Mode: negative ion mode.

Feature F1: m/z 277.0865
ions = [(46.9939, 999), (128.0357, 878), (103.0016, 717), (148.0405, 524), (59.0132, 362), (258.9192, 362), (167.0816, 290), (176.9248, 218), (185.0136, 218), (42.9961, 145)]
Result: Ion formula probably C10H17N2O5S-. Class: Carboxylic acids and derivatives.
Peaks:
167.0816 = C8H11N2O2-
148.0405 = C5H10NO2S-
103.0016 = C3H3O4-
59.0132 = C2H3O2-

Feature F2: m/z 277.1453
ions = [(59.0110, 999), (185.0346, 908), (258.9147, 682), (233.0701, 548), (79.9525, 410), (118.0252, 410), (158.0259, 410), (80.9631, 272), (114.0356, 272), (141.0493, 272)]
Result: Ion formula probably C16H21O4-.

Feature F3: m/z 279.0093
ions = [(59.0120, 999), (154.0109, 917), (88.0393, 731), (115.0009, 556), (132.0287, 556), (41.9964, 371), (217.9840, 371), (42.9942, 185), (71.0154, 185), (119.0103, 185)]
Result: By mass alone: 115.0009 C4H3O4-, 59.0120 C2H3O2-.

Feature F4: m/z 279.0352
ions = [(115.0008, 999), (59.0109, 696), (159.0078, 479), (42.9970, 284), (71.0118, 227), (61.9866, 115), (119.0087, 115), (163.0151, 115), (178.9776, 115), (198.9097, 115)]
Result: By mass alone: 115.0008 C4H3O4-, 71.0118 C3H3O2-.

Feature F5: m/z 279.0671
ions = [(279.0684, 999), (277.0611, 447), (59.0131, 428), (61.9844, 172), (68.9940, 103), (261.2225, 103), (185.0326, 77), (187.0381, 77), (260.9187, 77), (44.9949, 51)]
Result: By mass alone: 59.0131 C2H3O2-.

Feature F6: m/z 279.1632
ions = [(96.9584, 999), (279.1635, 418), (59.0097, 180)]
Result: Probably not a sample metabolite as such: calcium adduct ion, CaC15H27O2-.

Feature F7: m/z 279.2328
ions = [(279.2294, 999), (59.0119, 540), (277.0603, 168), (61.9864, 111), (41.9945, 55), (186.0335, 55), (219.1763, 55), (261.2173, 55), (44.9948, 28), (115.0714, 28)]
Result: Ion formula probably C18H31O2-.
Peaks:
279.2294 = precursor
261.2173 = C18H29O-
59.0119 = C2H3O2-

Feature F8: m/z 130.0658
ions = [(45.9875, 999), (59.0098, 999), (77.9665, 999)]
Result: Ion formula probably C9H8N-. Much of the strong signal is not assigned to this ion.

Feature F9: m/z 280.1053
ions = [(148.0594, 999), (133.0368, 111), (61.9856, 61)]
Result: Tentatively 1-Methyladenosine, Cn1cnc2c(ncn2C2OC(CO)C(O)C2O)c1=N or a related isomer (C11H15N5O4, [M-H]-).
Ranked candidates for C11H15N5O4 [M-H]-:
1-Methyladenosine, Cn1cnc2c(ncn2C2OC(CO)C(O)C2O)c1=N: 0.48
N6-Methyladenosine, CNc1ncnc2c1ncn2C1OC(CO)C(O)C1O: 0.15
CNc1ncnc2ncn(C3OC(CO)C(O)C3O)c12: 0.03
other: 0.34
Peaks:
148.0594 = C5H10NO4-

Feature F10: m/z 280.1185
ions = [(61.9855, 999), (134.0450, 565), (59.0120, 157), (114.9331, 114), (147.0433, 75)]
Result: Composition C14H18NO5-; not identified further. Much of the strong signal is not assigned to this ion.

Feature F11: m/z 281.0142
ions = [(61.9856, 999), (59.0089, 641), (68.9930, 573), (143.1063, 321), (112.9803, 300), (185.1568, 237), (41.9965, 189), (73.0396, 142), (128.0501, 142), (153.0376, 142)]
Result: By mass alone: 73.0396 C2H5N2O-.

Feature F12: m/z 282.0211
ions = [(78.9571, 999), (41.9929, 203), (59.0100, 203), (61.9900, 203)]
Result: Ion formula probably C8H13NO6PS-.
Peaks:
78.9571 = O3P-

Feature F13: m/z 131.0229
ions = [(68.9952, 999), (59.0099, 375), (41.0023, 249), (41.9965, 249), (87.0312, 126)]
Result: Losses from the precursor: CO2 to 87.0312. By mass alone: 41.0023 C2HO-.

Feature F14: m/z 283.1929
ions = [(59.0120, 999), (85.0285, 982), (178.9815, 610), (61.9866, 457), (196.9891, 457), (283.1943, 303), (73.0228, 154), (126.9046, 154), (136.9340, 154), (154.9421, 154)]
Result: By mass alone: 85.0285 C4H5O2-, 59.0120 C2H3O2-.

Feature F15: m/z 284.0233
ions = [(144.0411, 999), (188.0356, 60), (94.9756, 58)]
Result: C11H10NO6S-; most likely C11H11NO6S as [M-H]-. No structure assigned. Much of the strong signal is not assigned to this ion.

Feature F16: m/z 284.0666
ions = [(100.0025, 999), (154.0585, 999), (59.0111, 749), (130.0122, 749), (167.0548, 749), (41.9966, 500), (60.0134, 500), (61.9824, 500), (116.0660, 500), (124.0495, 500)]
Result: By mass alone: 100.0025 C3H2NO3-.

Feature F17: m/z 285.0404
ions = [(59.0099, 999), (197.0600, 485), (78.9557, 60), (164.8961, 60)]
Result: Ion formula probably C15H9O6-. Much of the strong signal is not assigned to this ion.

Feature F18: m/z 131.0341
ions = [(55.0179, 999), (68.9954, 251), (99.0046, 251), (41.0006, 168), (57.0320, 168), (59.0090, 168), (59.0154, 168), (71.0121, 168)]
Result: Ion formula probably C5H7O4-. Much of the strong signal is not assigned to this ion.

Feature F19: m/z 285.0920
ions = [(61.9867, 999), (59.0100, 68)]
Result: Candidate ion formulas, none certain: C12H17N2O4S- (score 0.62, explains 78%).

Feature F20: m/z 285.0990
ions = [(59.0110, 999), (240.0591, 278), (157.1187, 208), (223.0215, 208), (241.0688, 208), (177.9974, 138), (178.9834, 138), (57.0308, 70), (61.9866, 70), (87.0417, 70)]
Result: Candidate ion formulas, none certain: C14H13N4O3- (score 0.16, explains 41%).

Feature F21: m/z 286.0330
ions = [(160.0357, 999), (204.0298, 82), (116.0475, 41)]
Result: Ion formula probably C12H7F3NO4-. Much of the strong signal is not assigned to this ion.

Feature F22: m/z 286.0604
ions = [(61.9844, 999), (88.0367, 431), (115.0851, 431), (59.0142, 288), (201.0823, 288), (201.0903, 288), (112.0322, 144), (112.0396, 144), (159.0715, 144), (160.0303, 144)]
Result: By mass alone: 115.0851 C5H11N2O-, 112.0396 C5H6NO2-, 59.0142 C2H3O2-.

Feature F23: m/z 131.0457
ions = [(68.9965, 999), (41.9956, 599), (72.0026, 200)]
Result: C4H7N2O3-; most likely C4H8N2O3 as [M-H]-. No structure assigned.
Peaks:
68.9965 = C3HO2-

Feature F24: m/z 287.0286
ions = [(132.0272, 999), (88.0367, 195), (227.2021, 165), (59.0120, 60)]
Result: By mass alone: 59.0120 C2H3O2-. Candidate ion formulas, none certain: C6H12N2O9P- (score 0.10, explains 54%).

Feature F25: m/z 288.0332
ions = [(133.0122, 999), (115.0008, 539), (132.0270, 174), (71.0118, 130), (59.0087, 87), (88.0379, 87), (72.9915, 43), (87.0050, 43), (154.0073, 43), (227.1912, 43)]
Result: By mass alone: 88.0379 C3H6NO2-, 71.0118 C3H3O2-.

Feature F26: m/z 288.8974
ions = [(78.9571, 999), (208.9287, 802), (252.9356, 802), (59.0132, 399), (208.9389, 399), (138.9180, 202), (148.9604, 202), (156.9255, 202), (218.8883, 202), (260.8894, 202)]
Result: Losses from the precursor: SO3 to 208.9389, HPO3 to 208.9287. By mass alone: 59.0132 C2H3O2-.

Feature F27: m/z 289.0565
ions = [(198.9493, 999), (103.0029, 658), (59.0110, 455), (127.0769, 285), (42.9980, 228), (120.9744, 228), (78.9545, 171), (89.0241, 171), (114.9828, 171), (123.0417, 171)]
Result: By mass alone: 103.0029 C3H3O4-.

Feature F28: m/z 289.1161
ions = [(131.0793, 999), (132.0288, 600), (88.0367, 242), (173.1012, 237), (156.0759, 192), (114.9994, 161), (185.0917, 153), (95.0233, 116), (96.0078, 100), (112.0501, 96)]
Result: Argininosuccinic acid, N=C(NCCCC(N)C(=O)O)NC(CC(=O)O)C(=O)O; C10H18N4O6, [M-H]-. No standard was run. Class: Carboxylic acids and derivatives.
Ranked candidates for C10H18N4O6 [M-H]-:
Argininosuccinic acid, N=C(NCCCC(N)C(=O)O)NC(CC(=O)O)C(=O)O: 0.96
other: 0.04
Peaks:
185.0917 = C8H13N2O3-
173.1012 = C6H13N4O2- from *NC(=N)NCCCC(N)C(=O)O
156.0759 = C6H10N3O2- from *C(=N)NCCCC(N)C(=O)O
132.0288 = C4H6NO4- from *NC(CC(=O)O)C(=O)O
112.0501 = C4H6N3O-
96.0078 = C4H2NO2-
95.0233 = C4H3N2O-

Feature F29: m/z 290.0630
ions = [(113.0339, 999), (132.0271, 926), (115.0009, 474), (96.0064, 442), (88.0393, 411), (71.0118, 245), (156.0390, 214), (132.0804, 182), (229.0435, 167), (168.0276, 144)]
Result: C9H12N3O8-; most likely C9H13N3O8 as [M-H]-. No structure assigned.
Ranked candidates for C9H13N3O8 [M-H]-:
NCC(=O)NC(C(=O)O)C(=O)NC(CC(=O)O)C(=O)O (in silico): 0.09
NC(C(=O)O)C(=O)NCC(=O)NC(CC(=O)O)C(=O)O (in silico): 0.07
other: 0.84
Peaks:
229.0435 = C8H9N2O6-
168.0276 = C7H6NO4-
156.0390 = C5H6N3O3-
113.0339 = C4H5N2O2-
88.0393 = C3H6NO2-

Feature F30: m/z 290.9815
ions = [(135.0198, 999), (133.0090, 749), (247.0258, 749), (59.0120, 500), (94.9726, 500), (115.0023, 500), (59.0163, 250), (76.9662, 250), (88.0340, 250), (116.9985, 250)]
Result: By mass alone: 115.0023 C4H3O4-, 59.0120 C2H3O2-.

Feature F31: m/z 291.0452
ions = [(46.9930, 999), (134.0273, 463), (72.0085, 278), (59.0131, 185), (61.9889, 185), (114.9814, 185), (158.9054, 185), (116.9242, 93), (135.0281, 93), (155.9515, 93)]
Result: By mass alone: 72.0085 C2H2NO2-, 59.0131 C2H3O2-.

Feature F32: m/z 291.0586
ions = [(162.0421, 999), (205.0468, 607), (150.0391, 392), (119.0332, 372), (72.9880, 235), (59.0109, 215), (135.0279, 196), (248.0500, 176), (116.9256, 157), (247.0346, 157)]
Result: Losses from the precursor: HNCO to 248.0500, C2H8NO4P to 150.0391.

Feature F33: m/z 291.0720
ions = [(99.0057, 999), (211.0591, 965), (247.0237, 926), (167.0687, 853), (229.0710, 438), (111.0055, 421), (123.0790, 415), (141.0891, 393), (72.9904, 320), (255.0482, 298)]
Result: C11H15O9-; most likely C11H16O9 as [M-H]-. No structure assigned.

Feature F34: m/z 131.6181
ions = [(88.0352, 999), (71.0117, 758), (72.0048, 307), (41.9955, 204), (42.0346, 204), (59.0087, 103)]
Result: Unassigned.
